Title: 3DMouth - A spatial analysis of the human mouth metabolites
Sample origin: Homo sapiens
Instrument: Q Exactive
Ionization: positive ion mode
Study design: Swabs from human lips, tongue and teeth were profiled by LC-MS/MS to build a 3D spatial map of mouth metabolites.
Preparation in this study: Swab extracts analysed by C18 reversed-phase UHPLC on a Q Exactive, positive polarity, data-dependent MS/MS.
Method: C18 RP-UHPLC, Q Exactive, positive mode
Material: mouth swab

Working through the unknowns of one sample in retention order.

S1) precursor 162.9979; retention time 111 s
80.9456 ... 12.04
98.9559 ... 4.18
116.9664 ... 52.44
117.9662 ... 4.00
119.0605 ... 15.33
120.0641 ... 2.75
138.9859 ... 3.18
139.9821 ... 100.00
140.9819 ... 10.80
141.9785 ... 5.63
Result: Reads as inorganic or metal-containing ion. Estimated probability 0.80.

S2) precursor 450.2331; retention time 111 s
111.0455 ... 12.27
127.0768 ... 3.48
155.0702 ... 96.48
156.0736 ... 11.97
173.0806 ... 21.62 C8H13O4+
217.1101 ... 16.22 C13H15NO2+•
389.1885 ... 9.66
433.1505 ... 4.82
433.2064 ... 100.00 C20H33O10+
434.2103 ... 32.13
Result: Likely 1,4,7,14,17,20-hexaoxacyclohexacosane-8,13,21,26-tetrone, O=C1CCCCC(=O)OCCOCCOC(=O)CCCCC(=O)OCCOCCO1 (C20H32O10, [M+NH4]+). Class: Carboxylic acids and derivatives. Estimated probability 0.73.
Candidates for C20H32O10 [M+NH4]+, with the chance of each: 1,4,7,14,17,20-hexaoxacyclohexacosane-8,13,21,26-tetrone, O=C1CCCCC(=O)OCCOCCOC(=O)CCCCC(=O)OCCOCCO1, p=0.73; not listed, p=0.27

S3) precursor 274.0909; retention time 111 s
125.1089 ... 11.36
163.0280 ... 7.02
188.0793 ... 38.89
189.0831 ... 4.17
214.0585 ... 57.13 C9H9N3NaO2+
215.0619 ... 7.65
231.0851 ... 34.20 C9H12N4NaO2+
257.0641 ... 47.90 C10H10N4NaO3+
258.0712 ... 5.58
274.0908 ... 100.00 precursor
Result: Ion formula probably C10H13N5NaO3+. Estimated probability 0.59.

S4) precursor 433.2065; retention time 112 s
83.0497 ... 6.27 C5H7O+
111.0442 ... 14.61 C6H7O2+
127.0754 ... 4.36 C7H11O2+
129.0547 ... 4.94 C6H9O3+
155.0701 ... 100.00
156.0735 ... 10.69
173.0807 ... 21.41 C8H13O4+
217.1068 ... 16.21 C10H17O5+
389.1801 ... 8.06 C18H29O9+
433.2065 ... 35.25 precursor
Result: Tentatively 1,4,7,14,17,20-hexaoxacyclohexacosane-8,13,21,26-tetrone, O=C1CCCCC(=O)OCCOCCOC(=O)CCCCC(=O)OCCOCCO1 (C20H32O10, [M+H]+). Class: Carboxylic acids and derivatives. Estimated probability 0.67.
Candidates for C20H32O10 [M+H]+, with the chance of each: 1,4,7,14,17,20-hexaoxacyclohexacosane-8,13,21,26-tetrone, O=C1CCCCC(=O)OCCOCCOC(=O)CCCCC(=O)OCCOCCO1, p=0.67; not listed, p=0.33

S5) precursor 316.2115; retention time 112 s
81.0712 ... 5.54
84.0822 ... 2.82
102.0917 ... 100.00 C5H12NO+
103.0963 ... 5.27
115.0406 ... 3.58
123.0934 ... 3.15
123.1169 ... 22.66 C9H15+
124.1219 ... 2.98
128.1087 ... 3.78
316.2113 ... 53.91 precursor
Result: Likely formula C16H29NO5 ([M+H]+, ion C16H30NO5+). A better scan would help confirm this. Estimated probability 0.85.
Candidates for C16H29NO5 [M+H]+, with the chance of each: COC(=O)CCC(=O)OCCN1C(C)(C)CC(O)CC1(C)C, p=0.20; C=C(CC(=O)OC)OOCCN1C(C)(C)CC(O)CC1(C)C, p=0.07; not listed, p=0.73

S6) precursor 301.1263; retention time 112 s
84.9612 ... 0.89
123.0928 ... 0.90
137.1084 ... 1.07
214.0585 ... 43.33 C9H9N3NaO2+
215.0652 ... 4.50
245.1040 ... 2.24 C12H13N4O2+
301.1265 ... 100.00 precursor
Result: Ion formula probably C13H18N4NaO3+. This ion alone may not settle the call. Estimated probability 0.77.

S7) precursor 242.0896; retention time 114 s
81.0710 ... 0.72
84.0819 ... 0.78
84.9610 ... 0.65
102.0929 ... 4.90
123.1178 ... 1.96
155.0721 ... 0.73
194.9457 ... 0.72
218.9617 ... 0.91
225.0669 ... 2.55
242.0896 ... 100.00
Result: Composition C11H13N3NaO2+; not identified further. This ion alone may not settle the call.

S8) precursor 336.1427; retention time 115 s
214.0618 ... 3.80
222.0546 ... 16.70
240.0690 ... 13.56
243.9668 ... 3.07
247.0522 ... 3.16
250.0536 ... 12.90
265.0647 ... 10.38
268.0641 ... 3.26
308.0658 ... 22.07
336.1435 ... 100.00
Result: Ion formula probably C16H19N5NaO2+. A better scan would help confirm this.

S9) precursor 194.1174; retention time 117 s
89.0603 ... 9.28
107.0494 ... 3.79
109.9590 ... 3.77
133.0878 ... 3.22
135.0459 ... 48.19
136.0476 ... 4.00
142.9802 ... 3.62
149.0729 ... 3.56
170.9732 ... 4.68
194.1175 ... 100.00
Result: Composition C11H16NO2+; not identified further. A better scan would help confirm this.

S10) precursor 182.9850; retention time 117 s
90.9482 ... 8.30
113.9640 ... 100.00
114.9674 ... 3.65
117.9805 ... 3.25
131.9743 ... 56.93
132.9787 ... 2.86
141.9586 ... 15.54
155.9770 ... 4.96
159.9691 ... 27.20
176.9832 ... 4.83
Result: Reads as inorganic or metal-containing ion. Estimated probability 0.80.

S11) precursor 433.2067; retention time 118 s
83.0497 ... 6.08 C5H7O+
111.0443 ... 14.34 C6H7O2+
127.0755 ... 4.60 C7H11O2+
129.0547 ... 4.81 C6H9O3+
155.0702 ... 100.00
156.0735 ... 9.85
173.0808 ... 20.24 C8H13O4+
217.1069 ... 15.92 C10H17O5+
389.1803 ... 8.02 C18H29O9+
433.2068 ... 36.60 precursor
Result: Tentatively 1,4,7,14,17,20-hexaoxacyclohexacosane-8,13,21,26-tetrone, O=C1CCCCC(=O)OCCOCCOC(=O)CCCCC(=O)OCCOCCO1 (C20H32O10, [M+H]+). Estimated probability 0.67.
Candidates for C20H32O10 [M+H]+, with the chance of each: 1,4,7,14,17,20-hexaoxacyclohexacosane-8,13,21,26-tetrone, O=C1CCCCC(=O)OCCOCCOC(=O)CCCCC(=O)OCCOCCO1, p=0.67; not listed, p=0.33

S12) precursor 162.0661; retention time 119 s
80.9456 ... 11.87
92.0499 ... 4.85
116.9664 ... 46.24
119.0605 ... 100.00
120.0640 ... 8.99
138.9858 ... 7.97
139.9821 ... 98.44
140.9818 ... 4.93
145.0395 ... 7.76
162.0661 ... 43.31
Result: Likely formula C8H7N3O ([M+H]+, ion C8H8N3O+). Some main peaks are unassigned, so the spectrum may be mixed.

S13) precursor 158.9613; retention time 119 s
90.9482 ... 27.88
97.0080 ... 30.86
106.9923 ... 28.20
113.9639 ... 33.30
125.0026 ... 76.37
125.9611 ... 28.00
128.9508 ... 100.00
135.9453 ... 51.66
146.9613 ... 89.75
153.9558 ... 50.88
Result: Reads as inorganic or metal-containing ion. Estimated probability 0.80.

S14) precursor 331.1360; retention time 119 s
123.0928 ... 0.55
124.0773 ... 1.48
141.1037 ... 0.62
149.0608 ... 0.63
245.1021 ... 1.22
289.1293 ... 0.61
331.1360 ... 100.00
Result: Composition C13H24NaO8+; not identified further. This ion alone may not settle the call.

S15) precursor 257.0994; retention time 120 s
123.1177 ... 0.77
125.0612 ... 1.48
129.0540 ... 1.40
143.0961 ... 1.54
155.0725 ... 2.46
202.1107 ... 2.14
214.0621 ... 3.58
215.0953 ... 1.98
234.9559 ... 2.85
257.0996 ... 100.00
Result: Composition C10H18NaO6+; not identified further. This ion alone may not settle the call.
